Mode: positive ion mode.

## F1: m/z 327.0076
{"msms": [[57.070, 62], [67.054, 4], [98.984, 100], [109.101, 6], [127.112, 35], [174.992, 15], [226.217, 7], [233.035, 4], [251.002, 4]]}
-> Ion formula probably C9H19Cl3O4P+. The spectrum may be mixed. Retention 221 s. Collision energy 40.
Peak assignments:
127.112: C8H15O+ loss of CH4Cl3O3P
109.101: C8H13+
67.054: C5H7+
57.070: C4H9+

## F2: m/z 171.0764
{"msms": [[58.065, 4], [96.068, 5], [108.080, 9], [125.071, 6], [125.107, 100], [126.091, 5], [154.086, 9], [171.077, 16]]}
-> Ion formula probably C7H11N2O3+. The spectrum may be mixed. Retention 220 s. Collision energy 40.

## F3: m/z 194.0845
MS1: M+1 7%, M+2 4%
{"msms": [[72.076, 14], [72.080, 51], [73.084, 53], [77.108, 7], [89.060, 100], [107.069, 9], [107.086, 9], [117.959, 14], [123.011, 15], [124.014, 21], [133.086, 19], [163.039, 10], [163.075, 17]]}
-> Ion formula probably C7H16NO3S+. Retention 221 s. Collision energy 40.
Peak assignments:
133.086: C6H13O3+ loss of CH3NS
123.011: C3H7O3S+ loss of C4H9N
107.069: C4H11O3+ loss of C3H5NS
89.060: C4H9O2+ loss of C3H7NOS
72.080: C4H10N+ loss of C3H6O3S

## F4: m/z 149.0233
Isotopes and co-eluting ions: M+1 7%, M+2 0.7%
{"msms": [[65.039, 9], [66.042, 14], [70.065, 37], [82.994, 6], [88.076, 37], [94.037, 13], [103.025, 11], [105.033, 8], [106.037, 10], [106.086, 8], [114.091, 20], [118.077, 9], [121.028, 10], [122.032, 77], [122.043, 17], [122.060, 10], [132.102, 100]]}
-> By mass alone: 70.065 C4H8N+. No formula scored well. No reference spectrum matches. Retention 220 s. Collision energy 40.

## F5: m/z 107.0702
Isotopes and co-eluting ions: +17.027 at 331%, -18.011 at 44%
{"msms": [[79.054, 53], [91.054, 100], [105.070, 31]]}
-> Ion C4H11O3+, likely [M+H]+ of C4H10O3; structure open. Some main peaks are unassigned, so the spectrum may be mixed. Retention 221 s. Collision energy 40.

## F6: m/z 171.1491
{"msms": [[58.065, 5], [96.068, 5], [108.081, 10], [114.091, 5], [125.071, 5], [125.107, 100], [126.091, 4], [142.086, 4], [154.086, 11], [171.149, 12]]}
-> Ion C9H19N2O+, likely [M+H]+ of C9H18N2O; structure open. The spectrum may be mixed. Retention 220 s. Collision energy 40.
Peak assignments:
171.149: C9H19N2O+ (precursor)
126.091: C7H12NO+ loss of C2H7N
125.107: C7H13N2+ loss of C2H6O
114.091: C6H12NO+ loss of C3H7N
108.081: C7H10N+ loss of C2H9NO
58.065: C3H8N+ loss of C6H11NO

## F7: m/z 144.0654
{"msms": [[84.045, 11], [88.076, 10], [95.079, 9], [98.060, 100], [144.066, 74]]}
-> Ion formula C6H10NO3+; adduct and structure open. The spectrum may be mixed. Retention 220 s. Collision energy 40.
Peak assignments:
144.066: C6H10NO3+ (precursor)
98.060: C5H8NO+ loss of CH2O2
88.076: C4H10NO+ loss of C2O2
84.045: C4H6NO+ loss of C2H4O2
Chance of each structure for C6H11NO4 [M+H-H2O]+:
Aminoadipate, NC(CCCC(=O)O)C(=O)O 30%
none of these 70%

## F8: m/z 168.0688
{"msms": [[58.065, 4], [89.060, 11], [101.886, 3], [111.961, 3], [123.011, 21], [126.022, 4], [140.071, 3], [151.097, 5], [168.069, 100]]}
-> Ion C5H14NO3S+, likely [M+H]+ of C5H13NO3S; structure open. The spectrum may be mixed. Retention 219 s. Collision energy 40.
Peak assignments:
168.069: C5H14NO3S+ (precursor)
126.022: C2H8NO3S+ loss of C3H6
123.011: C3H7O3S+ loss of C2H7N
89.060: C4H9O2+ loss of CH5NOS
58.065: C3H8N+ loss of C2H6O3S
Chance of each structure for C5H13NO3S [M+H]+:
3-(dimethylamino)propane-1-sulfonic acid, CN(C)CCCS(=O)(=O)O 27%
3-(ethylamino)propane-1-sulfonic acid, CCNCCCS(=O)(=O)O 4%
none of these 69%

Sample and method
Mass spectrometer: Thermo Q Exactive HF-X Orbitrap
Sample: method: data-dependent MS/MS, positive mode; run type: pooled QC; chromatography: HILIC; SeQuant ZIC- pHILIC (150 x 2.1mm,5um); material: Brain
Project: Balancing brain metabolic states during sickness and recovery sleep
